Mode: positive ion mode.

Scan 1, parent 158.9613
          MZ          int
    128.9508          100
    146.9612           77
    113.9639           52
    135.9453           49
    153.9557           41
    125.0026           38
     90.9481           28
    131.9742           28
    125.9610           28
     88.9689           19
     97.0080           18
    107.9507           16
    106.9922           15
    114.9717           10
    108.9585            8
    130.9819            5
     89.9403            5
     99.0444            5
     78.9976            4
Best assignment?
Likely inorganic or metal-containing ion. (p = 0.80). It comes off at 0.7 min.

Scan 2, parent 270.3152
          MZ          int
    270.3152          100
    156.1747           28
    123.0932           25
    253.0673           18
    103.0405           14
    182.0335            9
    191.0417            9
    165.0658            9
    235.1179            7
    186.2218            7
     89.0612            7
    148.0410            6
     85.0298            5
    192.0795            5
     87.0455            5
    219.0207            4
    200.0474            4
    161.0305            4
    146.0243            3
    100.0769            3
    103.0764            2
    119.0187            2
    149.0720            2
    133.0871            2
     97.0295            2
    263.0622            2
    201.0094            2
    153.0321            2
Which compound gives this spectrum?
Tentative composition C18H40N+. It comes off at 0.7 min.

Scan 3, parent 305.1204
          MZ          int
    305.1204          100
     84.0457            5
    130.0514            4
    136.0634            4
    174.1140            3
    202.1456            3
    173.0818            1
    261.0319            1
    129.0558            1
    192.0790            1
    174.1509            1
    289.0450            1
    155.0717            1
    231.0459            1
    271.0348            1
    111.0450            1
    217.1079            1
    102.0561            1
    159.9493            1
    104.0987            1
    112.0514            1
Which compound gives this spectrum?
Small ions: 174.1509 C9H20NO2+, 102.0561 C4H8NO2+, 84.0457 C4H6NO+. Commonly read as 84.0457 (glutamate or glutamine fragment), though other structures fit. It comes off at 0.7 min.

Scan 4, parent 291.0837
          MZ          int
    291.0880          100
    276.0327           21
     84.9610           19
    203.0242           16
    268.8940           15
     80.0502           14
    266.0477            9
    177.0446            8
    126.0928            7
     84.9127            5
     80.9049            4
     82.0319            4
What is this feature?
Small ions: 126.0928 C7H12NO+, 80.0502 C5H6N+. It comes off at 0.9 min.

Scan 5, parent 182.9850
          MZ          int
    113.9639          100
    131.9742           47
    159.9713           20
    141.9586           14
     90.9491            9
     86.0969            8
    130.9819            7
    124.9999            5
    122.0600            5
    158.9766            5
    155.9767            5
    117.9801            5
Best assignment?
Likely inorganic or metal-containing ion. (p = 0.80). It comes off at 0.7 min.

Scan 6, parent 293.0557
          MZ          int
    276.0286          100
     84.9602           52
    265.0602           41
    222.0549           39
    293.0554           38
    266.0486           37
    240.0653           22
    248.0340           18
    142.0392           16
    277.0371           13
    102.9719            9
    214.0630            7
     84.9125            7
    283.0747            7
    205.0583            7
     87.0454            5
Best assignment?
Reads as iron adduct ion (FeC10H18N2O3Na+). (p = 0.80). It comes off at 0.7 min.

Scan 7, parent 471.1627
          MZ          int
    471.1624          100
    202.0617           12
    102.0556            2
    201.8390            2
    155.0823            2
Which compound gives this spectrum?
Tentatively 1,4,7,14,17,20-hexaoxacyclohexacosane-8,13,21,26-tetrone, O=C1CCCCC(=O)OCCOCCOC(=O)CCCCC(=O)OCCOCCO1 (C20H32O10, [M+K]+). This ion alone may not settle the call. (p = 0.59). It comes off at 0.9 min.

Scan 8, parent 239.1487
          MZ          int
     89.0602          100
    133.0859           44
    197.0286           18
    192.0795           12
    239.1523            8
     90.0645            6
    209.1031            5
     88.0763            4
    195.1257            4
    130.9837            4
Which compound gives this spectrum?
[M+H]+ of C10H22O6; a weak lead is pentaethylene glycol, OCCOCCOCCOCCOCCO or something close to it. Likely class: Organooxygen compounds. (p = 0.62). It comes off at 0.8 min.
Annotated peaks: 89.0602 C4H9O2+ | 209.1031 C8H17O6+ (loss of C2H6) | 239.1523 precursor
Chance of each structure for C10H22O6 [M+H]+: pentaethylene glycol, OCCOCCOCCOCCOCCO (43%) | not listed (57%)

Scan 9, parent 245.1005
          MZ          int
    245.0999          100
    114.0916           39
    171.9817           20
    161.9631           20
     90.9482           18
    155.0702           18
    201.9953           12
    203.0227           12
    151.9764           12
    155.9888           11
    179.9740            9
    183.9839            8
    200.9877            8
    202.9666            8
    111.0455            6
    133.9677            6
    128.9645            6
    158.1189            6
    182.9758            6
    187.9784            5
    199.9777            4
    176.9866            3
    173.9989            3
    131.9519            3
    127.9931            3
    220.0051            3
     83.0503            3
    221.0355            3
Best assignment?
Tentative composition C10H14N4NaO2+. This scan alone may not settle the call. It comes off at 0.8 min.

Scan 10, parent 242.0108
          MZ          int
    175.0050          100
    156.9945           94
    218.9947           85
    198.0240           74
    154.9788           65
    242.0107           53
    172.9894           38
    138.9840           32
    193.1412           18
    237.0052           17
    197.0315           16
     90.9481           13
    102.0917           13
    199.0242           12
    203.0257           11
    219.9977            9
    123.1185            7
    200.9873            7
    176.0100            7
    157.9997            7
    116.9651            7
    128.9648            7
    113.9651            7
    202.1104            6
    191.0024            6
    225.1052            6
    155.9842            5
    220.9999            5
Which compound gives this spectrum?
Reads as iron adduct ion (FeC8H12NO4+). (p = 0.91). It comes off at 0.9 min.

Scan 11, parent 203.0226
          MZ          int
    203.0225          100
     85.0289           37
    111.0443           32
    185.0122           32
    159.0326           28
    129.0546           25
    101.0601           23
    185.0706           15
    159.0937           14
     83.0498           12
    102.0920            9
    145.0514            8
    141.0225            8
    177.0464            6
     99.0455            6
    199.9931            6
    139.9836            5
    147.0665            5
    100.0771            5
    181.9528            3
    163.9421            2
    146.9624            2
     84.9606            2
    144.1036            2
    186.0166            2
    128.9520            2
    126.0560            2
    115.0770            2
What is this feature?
Precursor loses H2O to 185.0122, CO2 to 159.0326. Small ions: 99.0455 C5H7O2+, 85.0289 C4H5O2+. Candidate ion formulas, none certain: C5H7N4O3S+ (59% of fragment height). It comes off at 0.9 min.

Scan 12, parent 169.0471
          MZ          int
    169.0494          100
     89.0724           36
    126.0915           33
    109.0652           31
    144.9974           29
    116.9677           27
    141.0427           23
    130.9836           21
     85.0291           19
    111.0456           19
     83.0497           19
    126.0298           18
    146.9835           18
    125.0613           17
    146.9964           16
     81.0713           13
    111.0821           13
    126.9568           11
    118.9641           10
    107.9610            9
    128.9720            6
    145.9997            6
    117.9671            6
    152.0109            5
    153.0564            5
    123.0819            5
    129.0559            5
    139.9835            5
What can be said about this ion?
Possibly a dimer of the ion at 85.0291. Small ions: 85.0291 C4H5O2+. It comes off at 0.8 min.

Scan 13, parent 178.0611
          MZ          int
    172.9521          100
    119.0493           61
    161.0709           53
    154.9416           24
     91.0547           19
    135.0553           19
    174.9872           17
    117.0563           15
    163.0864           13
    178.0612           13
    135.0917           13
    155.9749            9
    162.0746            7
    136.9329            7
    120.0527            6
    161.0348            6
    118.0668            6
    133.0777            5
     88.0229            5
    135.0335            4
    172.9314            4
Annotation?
Composition C8H8N3O2+; not identified further. It comes off at 0.7 min.

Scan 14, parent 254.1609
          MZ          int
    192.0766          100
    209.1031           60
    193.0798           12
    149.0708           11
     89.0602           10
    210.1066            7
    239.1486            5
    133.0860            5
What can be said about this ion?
Precursor loses C2H7N to 209.1031. Small ions: 89.0602 C4H9O2+. It comes off at 0.8 min.

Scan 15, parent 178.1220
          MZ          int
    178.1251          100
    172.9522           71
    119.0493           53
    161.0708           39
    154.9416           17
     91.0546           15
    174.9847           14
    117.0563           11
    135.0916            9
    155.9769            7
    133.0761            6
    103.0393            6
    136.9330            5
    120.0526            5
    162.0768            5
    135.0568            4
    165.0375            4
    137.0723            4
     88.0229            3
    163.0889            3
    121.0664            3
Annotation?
Precursor loses C3H9N to 119.0493. Small ions: 91.0546 C7H7+. Commonly read as 91.0546 (benzyl or tropylium), though other structures fit. It comes off at 0.7 min.

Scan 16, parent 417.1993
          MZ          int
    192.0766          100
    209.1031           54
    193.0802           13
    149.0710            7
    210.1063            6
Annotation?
Tentative composition C18H25N8O4+. This ion alone may not settle the call. (p = 0.74). It comes off at 0.8 min.
Annotated peaks: 149.0710 C8H9N2O+ | 192.0766 C9H10N3O2+ | 209.1031 C9H13N4O2+

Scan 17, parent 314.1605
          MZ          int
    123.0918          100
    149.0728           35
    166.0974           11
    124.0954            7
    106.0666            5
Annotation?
Tentative composition C16H20N5O2+. This scan alone may not settle the call. (p = 0.77). It comes off at 0.9 min.
Annotated peaks: 106.0666 C7H8N+ | 123.0918 C7H11N2+ | 149.0728 C8H9N2O+ | 166.0974 C8H12N3O+

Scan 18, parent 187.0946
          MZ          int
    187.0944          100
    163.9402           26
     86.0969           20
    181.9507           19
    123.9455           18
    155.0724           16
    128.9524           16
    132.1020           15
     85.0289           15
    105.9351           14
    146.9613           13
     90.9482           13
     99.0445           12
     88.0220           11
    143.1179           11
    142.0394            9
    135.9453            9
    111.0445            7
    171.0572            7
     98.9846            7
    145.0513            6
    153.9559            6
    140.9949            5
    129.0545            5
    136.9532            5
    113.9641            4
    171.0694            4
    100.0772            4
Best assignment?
Likely inorganic or metal-containing ion. (p = 0.80). It comes off at 0.7 min.

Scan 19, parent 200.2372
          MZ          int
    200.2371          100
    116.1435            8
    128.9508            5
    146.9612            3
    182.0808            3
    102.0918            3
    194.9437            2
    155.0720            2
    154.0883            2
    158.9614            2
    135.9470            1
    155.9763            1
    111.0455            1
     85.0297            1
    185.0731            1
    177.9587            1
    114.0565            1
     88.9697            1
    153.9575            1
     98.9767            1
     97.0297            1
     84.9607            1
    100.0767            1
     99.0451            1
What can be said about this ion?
Composition C13H30N+; not identified further. It comes off at 0.7 min.

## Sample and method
Source: Homo sapiens
MS platform: Q Exactive
Preparation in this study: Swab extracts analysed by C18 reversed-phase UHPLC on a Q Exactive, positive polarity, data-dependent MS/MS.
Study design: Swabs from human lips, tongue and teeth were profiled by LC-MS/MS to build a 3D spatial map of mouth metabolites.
Material: mouth swab
Method: C18 RP-UHPLC, Q Exactive, positive mode
Project: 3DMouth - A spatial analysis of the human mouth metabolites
